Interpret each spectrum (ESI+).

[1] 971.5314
Very strong (above 60% of base peak):
70.0655 [C4H8N+], 127.0868 [C6H11N2O+], 155.0817 [C7H11N2O2+]
Strong (25-60%):
252.1338 [C12H18N3O3+]
Medium (5-25%):
98.0604 [C5H8NO+], 126.0554 [C6H8NO2+], 129.1022 [C6H13N2O+], 195.1128 [C10H15N2O2+], 349.1867, 380.2303
Tentative composition C45H71N12O12+. Class: Polypeptides. RT 0.7 min.
Structure candidates for C45H70N12O12 [M+H]+, most likely first: NCCCCC(NC(=O)CNC(=O)C1CCCN1C(=O)C1CCCN1C(=O)C1CCCN1C(=O)C1CCCN1C(=O)C1CCCN1C(=O)CN)C(=O)N1CCCC1C(=O)NC(CCC(N)=O)C(=O)O (in silico) 11%; something else 89%

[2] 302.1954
Very strong (above 60% of base peak):
102.0915 [C5H12NO+]
Strong (25-60%):
123.1169 [C9H15+], 302.1967 [C15H28NO5+ (precursor)]
Medium (5-25%):
62.0605 [C2H8NO+], 70.0655 [C4H8N+], 81.0701 [C6H9+], 84.0809 [C5H10N+], 110.0713
Tentatively CC1(C)CC(OC(=O)CCC(=O)O)CC(C)(C)N1CCO (C15H27NO5, [M+H]+). RT 0.7 min.
Structure candidates for C15H27NO5 [M+H]+, most likely first: CC1(C)CC(OC(=O)CCC(=O)O)CC(C)(C)N1CCO 63%; CC1(C)CC(O)CC(C)(C)N1CCOC(=O)CCC(=O)O 5%; CCON1C(C)(C)CC(OC(=O)CCC(=O)O)CC1(C)C 4%; CC(O)N1C(C)(C)CC(OC(=O)CCC(=O)O)CC1(C)C 3%; something else 25%

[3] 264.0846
Very strong (above 60% of base peak):
70.0655 [C4H8N+], 264.0847 [C11H15NNaO5+ (precursor)]
Medium (5-25%):
101.0601 [C5H9O2+], 132.0801 [C9H10N+], 146.0217 [C6H5NNaO2+], 166.0476 [C6H9NNaO3+ (C5H6O2 lost)], 244.1308, 246.1328
Weak (below 5%):
129.1027, 165.0660
Tentative composition C11H15NNaO5+. RT 0.8 min.

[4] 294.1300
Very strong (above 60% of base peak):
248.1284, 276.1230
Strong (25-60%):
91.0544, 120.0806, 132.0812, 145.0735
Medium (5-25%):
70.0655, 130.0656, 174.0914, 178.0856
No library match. No formula scored well. Low-mass fragments fit 132.0812 C9H10N+, 130.0656 C9H8N+, 120.0806 C8H10N+, 91.0544 C7H7+, 70.0655 C4H8N+. Commonly read as 130.0656 (indole methylene), 120.0806 (phenylalanine immonium), 91.0544 (benzyl or tropylium), though other structures fit. RT 0.8 min.

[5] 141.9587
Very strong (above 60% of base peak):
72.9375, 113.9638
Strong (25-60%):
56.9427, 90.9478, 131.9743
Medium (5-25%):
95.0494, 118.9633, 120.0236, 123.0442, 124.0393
Reads as inorganic or metal-containing ion. RT 0.8 min.

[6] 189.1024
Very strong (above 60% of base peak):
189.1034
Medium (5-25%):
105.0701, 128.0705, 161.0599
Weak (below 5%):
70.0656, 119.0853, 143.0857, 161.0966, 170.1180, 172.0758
Likely formula C11H12N2O ([M+H]+, ion C11H13N2O+). RT 0.8 min.

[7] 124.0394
Very strong (above 60% of base peak):
124.0395 [C6H6NO2+ (precursor)]
Medium (5-25%):
96.0445 [C5H6NO+ (CO lost)], 112.0394
Weak (below 5%):
67.0546, 79.0545, 81.0338 [C5H5O+ (HNCO lost)], 81.0701, 95.0493, 95.0858, 97.0286 [C5H5O2+ (HCN lost)]
Tentative composition C6H6NO2+. RT 0.8 min.

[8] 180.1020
Very strong (above 60% of base peak):
80.0497 [C5H6N+], 180.1015 [C10H14NO2+ (precursor)]
Strong (25-60%):
55.0548 [C4H7+], 101.0600 [C5H9O2+ (C5H5N lost)], 174.9855
Medium (5-25%):
83.0493 [C5H7O+ (C5H7NO lost)], 105.0700 [C8H9+ (C2H5NO2 lost)], 134.0603 [C8H8NO+ (C2H6O lost)], 135.0805 [C9H11O+ (CH3NO lost)], 162.0917 [C10H12NO+ (H2O lost)]
Likely formula C10H14NO2 ([M]+, ion C10H14NO2+). RT 0.8 min.
Structure candidates for C10H14NO2 [M]+, most likely first: carboxybutylpyridinium, O=C(O)CCCC[n+]1ccccc1 39%; something else 61%

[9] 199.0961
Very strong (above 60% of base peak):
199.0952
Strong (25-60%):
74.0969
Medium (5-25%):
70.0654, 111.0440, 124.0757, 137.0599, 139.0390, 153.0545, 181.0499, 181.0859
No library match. No formula scored well. Losses from the precursor: H2O to 181.0859, C2H6O to 153.0545. Low-mass fragments fit 153.0545 C8H9O3+, 139.0390 C7H7O3+, 124.0757 C7H10NO+, 111.0440 C6H7O2+, 70.0654 C4H8N+. Commonly read as 70.0654 (proline immonium), though other structures fit. RT 0.8 min.

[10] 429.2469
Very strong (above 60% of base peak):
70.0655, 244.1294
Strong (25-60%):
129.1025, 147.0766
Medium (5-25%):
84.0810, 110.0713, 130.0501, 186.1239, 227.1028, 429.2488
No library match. No formula scored well. Low-mass fragments fit 147.0766 C5H11N2O3+, 130.0501 C5H8NO3+, 129.1025 C6H13N2O+, 110.0713 C5H8N3+, 84.0810 C5H10N+, 70.0655 C4H8N+. Commonly read as 110.0713 (histidine immonium), 70.0655 (proline immonium), though other structures fit. RT 0.8 min.

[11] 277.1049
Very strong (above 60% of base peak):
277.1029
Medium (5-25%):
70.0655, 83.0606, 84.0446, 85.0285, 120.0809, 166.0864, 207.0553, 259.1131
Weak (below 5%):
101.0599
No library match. Candidate ion formulas, none certain: C11H13N6O3+ (score 0.08, explains 65%). Low-mass fragments fit 120.0809 C8H10N+, 101.0599 C5H9O2+, 85.0285 C4H5O2+, 84.0446 C4H6NO+, 83.0606 C4H7N2+, 70.0655 C4H8N+. Commonly read as 120.0809 (phenylalanine immonium), 84.0446 (glutamate or glutamine fragment), 70.0655 (proline immonium), though other structures fit. RT 0.9 min.

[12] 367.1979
Very strong (above 60% of base peak):
70.0655 [C4H8N+], 127.0867 [C6H11N2O+], 155.0817 [C7H11N2O2+]
Strong (25-60%):
213.1235 [C10H17N2O3+]
Medium (5-25%):
116.0707 [C5H10NO2+], 252.1342 [C12H18N3O3+], 367.1973 [C17H27N4O5+ (precursor)]
Weak (below 5%):
126.0552, 128.0901, 156.0853
Tentatively NCC(=O)N1CCCC1C(=O)N1CCCC1C(=O)N1CCCC1C(=O)O or a related isomer (C17H26N4O5, [M+H]+). Class: Polypeptides. RT 0.9 min.
Structure candidates for C17H26N4O5 [M+H]+, most likely first: NCC(=O)N1CCCC1C(=O)N1CCCC1C(=O)N1CCCC1C(=O)O 65%; something else 35%

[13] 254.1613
Very strong (above 60% of base peak):
195.1129 [C10H15N2O2+ (CH5N3 lost)], 254.1611 [C11H20N5O2+ (precursor)]
Strong (25-60%):
70.0655 [C4H8N+]
Medium (5-25%):
84.0445 [C4H6NO+], 86.0966 [C5H12N+], 101.0596 [C5H9O2+], 103.0389, 173.0761, 194.1285 [C10H16N3O+ (CH4N2O lost)], 197.0762
Likely formula C11H19N5O2 ([M+H]+, ion C11H20N5O2+). RT 0.9 min.
Structure candidates for C11H19N5O2 [M+H]+, most likely first: Verpacamide A, NC(N)=NCCCC1NC(=O)C2CCCN2C1=O 23%; something else 77%

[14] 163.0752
Very strong (above 60% of base peak):
139.9823, 163.0753 [C10H11O2+ (precursor)]
Strong (25-60%):
116.9664
Medium (5-25%):
80.9453, 91.0544 [C7H7+ (C3H4O2 lost)], 107.0860 [C8H11+ (C2O2 lost)], 121.0650 [C8H9O+ (C2H2O lost)], 135.0440 [C8H7O2+ (C2H4 lost)], 135.0805 [C9H11O+ (CO lost)], 145.0650 [C10H9O+ (H2O lost)]
Tentative composition C10H11O2+. RT 0.9 min.

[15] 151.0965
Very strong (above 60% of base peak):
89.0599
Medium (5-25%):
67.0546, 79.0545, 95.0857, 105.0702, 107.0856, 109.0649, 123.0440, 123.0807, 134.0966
Tentatively Triethylene glycol, OCCOCCOCCO or a related isomer (C6H14O4, [M+H]+). RT 0.9 min.

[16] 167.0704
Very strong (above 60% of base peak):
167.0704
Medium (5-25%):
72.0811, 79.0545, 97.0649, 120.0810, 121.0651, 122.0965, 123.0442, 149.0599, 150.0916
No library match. No formula scored well. Losses from the precursor: H2O to 149.0599, CH2O2 to 121.0651. Low-mass fragments fit 123.0442 C7H7O2+, 121.0651 C8H9O+, 97.0649 C6H9O+, 79.0545 C6H7+. RT 0.9 min.

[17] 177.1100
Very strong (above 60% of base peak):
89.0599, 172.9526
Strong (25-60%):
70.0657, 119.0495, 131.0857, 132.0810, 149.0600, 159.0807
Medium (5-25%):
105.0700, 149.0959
The ion at 89.0599 would be the monomer if this is a proton-bound dimer. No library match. No formula scored well. Low-mass fragments fit 70.0657 C4H8N+. Commonly read as 70.0657 (proline immonium), though other structures fit. RT 1.0 min.

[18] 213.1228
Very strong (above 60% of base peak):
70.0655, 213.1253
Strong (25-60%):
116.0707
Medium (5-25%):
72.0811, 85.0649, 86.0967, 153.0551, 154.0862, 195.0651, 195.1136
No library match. Candidate ion formulas, none certain: C10H17N2O3+ (score 0.86, explains 79%). The first would be C10H16N2O3 as [M+H]+. Assuming C10H17N2O3+: main product ions: 195.1136 C10H15N2O2+, 154.0862 C8H12NO2+, 153.0551 C8H9O3+, 116.0707 C5H10NO2+, 86.0967 C5H12N+, 85.0649 C5H9O+, 72.0811 C4H10N+, 70.0655 C4H8N+. RT 1.0 min.

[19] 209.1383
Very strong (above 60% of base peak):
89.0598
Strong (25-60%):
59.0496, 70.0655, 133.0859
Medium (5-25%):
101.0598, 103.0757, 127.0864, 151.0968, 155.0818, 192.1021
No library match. No formula scored well. Low-mass fragments fit 151.0968 C6H15O4+, 133.0859 C6H13O3+, 103.0757 C5H11O2+, 89.0598 C4H9O2+, 70.0655 C4H8N+, 59.0496 C3H7O+. Commonly read as 133.0859 (polyethylene glycol unit), 89.0598 (polyethylene glycol unit), 70.0655 (proline immonium), though other structures fit. RT 1.0 min.

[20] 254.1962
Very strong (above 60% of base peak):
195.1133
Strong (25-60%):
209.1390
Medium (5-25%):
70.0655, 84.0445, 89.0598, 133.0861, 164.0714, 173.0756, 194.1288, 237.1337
Tentative composition C11H28NO5+. A better scan would help confirm this. RT 1.0 min.

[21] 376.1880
Very strong (above 60% of base peak):
70.0655 [C4H8N+]
Strong (25-60%):
213.1233 [C10H17N2O3+]
Medium (5-25%):
116.0708 [C5H10NO2+], 136.0758 [C8H10NO+], 233.1289 [C13H17N2O2+], 261.1244 [C14H17N2O3+], 376.1896 [C19H26N3O5+ (precursor)]
Weak (below 5%):
84.0445, 231.1351
Likely Tyr-Pro-Pro, NC(Cc1ccc(O)cc1)C(=O)N1CCCC1C(=O)N1CCCC1C(=O)O or a close isomer (C19H25N3O5, [M+H]+). Class: Polypeptides. RT 1.0 min.
Structure candidates for C19H25N3O5 [M+H]+, most likely first: Tyr-Pro-Pro, NC(Cc1ccc(O)cc1)C(=O)N1CCCC1C(=O)N1CCCC1C(=O)O 75%; something else 25%

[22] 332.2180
Very strong (above 60% of base peak):
86.0966 [C5H12N+]
Strong (25-60%):
199.1807 [C11H23N2O+]
Medium (5-25%):
70.0655 [C4H8N+], 227.1757 [C12H23N2O2+]
Likely formula C15H29N3O5 ([M+H]+, ion C15H30N3O5+). Class: Polypeptides. RT 1.0 min.
Structure candidates for C15H29N3O5 [M+H]+, most likely first: Ile-Ile-Ser, CCC(C)C(N)C(=O)NC(C(=O)NC(CO)C(=O)O)C(C)CC 9%; Ile-Leu-Ser, CCC(C)C(N)C(=O)NC(CC(C)C)C(=O)NC(CO)C(=O)O 8%; Leu-Ile-Ser, CCC(C)C(NC(=O)C(N)CC(C)C)C(=O)NC(CO)C(=O)O 7%; Leu-Leu-Ser, CC(C)CC(N)C(=O)NC(CC(C)C)C(=O)NC(CO)C(=O)O 5%; something else 71%

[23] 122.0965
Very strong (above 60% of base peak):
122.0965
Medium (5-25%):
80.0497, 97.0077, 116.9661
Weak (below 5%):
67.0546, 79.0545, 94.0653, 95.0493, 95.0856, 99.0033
The ion is C8H12N+. RT 1.0 min.

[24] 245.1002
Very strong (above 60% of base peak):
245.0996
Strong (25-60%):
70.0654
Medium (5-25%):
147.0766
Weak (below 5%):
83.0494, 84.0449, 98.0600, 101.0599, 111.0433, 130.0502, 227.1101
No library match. No formula scored well. Low-mass fragments fit 101.0599 C5H9O2+, 98.0600 C5H8NO+, 84.0449 C4H6NO+, 83.0494 C5H7O+, 70.0654 C4H8N+. Commonly read as 70.0654 (proline immonium), though other structures fit. RT 1.0 min.

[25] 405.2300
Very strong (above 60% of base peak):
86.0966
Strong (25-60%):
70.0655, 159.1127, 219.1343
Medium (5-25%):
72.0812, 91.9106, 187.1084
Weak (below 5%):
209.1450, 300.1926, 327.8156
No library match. No formula scored well. Low-mass fragments fit 159.1127 C7H15N2O2+, 86.0966 C5H12N+, 72.0812 C4H10N+, 70.0655 C4H8N+. Commonly read as 86.0966 (leucine or isoleucine immonium), 70.0655 (proline immonium), though other structures fit. RT 1.0 min.

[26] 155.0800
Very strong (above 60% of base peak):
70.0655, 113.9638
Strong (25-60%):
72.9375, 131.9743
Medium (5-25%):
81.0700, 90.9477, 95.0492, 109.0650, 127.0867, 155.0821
Likely formula C7H10N2O2 ([M+H]+, ion C7H11N2O2+). RT 1.0 min.

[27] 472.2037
Very strong (above 60% of base peak):
86.0966 [C5H12N+], 133.0609 [C4H9N2O3+]
Medium (5-25%):
70.0655 [C4H8N+], 87.0555 [C3H7N2O+], 246.1444 [C10H20N3O4+]
Weak (below 5%):
70.0291 [C3H4NO+], 74.0240, 84.0444 [C4H6NO+], 229.1186 [C10H17N2O4+], 294.1458 [C14H20N3O4+]
Tentative composition C19H30N5O9+. RT 1.1 min.
Structure candidates for C19H29N5O9 [M+H]+, most likely first: CC(C)CC(NC(=O)C(CC(=O)O)NC(=O)C1CCC(=O)N1)C(=O)NC(CC(N)=O)C(=O)O (in silico) 15%; something else 85%

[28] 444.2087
Very strong (above 60% of base peak):
86.0966 [C5H12N+], 133.0609 [C4H9N2O3+]
Medium (5-25%):
70.0655 [C4H8N+], 87.0554 [C3H7N2O+], 127.0865 [C6H11N2O+], 229.1174, 246.1448 [C10H20N3O4+]
Weak (below 5%):
266.1503 [C13H20N3O3+]
Likely formula C18H29N5O8 ([M+H]+, ion C18H30N5O8+). RT 1.1 min.
Structure candidates for C18H29N5O8 [M+H]+, most likely first: CC(C)CC(NC(=O)C(CO)NC(=O)C1CCC(=O)N1)C(=O)NC(CC(N)=O)C(=O)O (in silico) 16%; something else 84%

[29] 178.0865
Very strong (above 60% of base peak):
178.0857 [C10H12NO2+ (precursor)]
Strong (25-60%):
119.0493 [C8H7O+ (C2H5NO lost)], 136.0756 [C8H10NO+ (C2H2O lost)], 172.9531
Medium (5-25%):
91.0543 [C7H7+ (C3H5NO2 lost)], 105.0699 [C8H9+ (C2H3NO2 lost)], 133.0651 [C9H9O+ (CH3NO lost)], 133.1011, 154.9420, 161.0596 [C10H9O2+ (NH3 lost)]
The ion is C10H12NO2+. RT 1.1 min.
Structure candidates for C10H13NO3 [M+H-H2O]+, most likely first: N-Acetyldopamine, CC(=O)NCCc1ccc(O)c(O)c1 17%; something else 83%

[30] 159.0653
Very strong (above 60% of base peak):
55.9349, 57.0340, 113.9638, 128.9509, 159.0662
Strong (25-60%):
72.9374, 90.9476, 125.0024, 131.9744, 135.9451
Tentative composition C7H11O4+. Some main peaks are unassigned, so the spectrum may be mixed. RT 1.1 min.

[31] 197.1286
Very strong (above 60% of base peak):
197.1289 [C10H17N2O2+ (precursor)]
Strong (25-60%):
125.0235, 167.1182 [C9H15N2O+ (CH2O lost)], 179.1182 [C10H15N2O+ (H2O lost)]
Medium (5-25%):
57.0341 [C3H5O+], 97.0286 [C5H5O2+], 111.0918 [C6H11N2+ (C4H6O2 lost)], 123.0443 [C7H7O2+ (C3H10N2 lost)], 174.9851, 179.0701
Likely formula C10H16N2O2 ([M+H]+, ion C10H17N2O2+). RT 1.1 min.

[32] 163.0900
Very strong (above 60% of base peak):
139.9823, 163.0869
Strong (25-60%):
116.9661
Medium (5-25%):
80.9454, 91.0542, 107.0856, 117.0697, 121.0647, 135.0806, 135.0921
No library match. No formula scored well. RT 1.1 min.

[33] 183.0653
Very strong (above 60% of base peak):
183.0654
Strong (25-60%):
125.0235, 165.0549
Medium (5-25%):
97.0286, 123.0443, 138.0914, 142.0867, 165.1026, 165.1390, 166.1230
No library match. No formula scored well. Losses from the precursor: H2O to 165.0549, C2H4O2 to 123.0443. Low-mass fragments fit 125.0235 C6H5O3+, 123.0443 C7H7O2+, 97.0286 C5H5O2+. RT 1.1 min.

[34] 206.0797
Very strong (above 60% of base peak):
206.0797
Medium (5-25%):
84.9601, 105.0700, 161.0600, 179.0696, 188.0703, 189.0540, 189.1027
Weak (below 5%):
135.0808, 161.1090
Tentative composition C9H13NNaO3+. Another ion of the same compound would help confirm this. RT 1.1 min.

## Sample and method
Sample origin: Homo sapiens
Mass spectrometer: Q Exactive
Run details: material: saliva; extract: 80% methanol; time: 16:00 h
Study: SEED - Saliva Dataset
MassIVE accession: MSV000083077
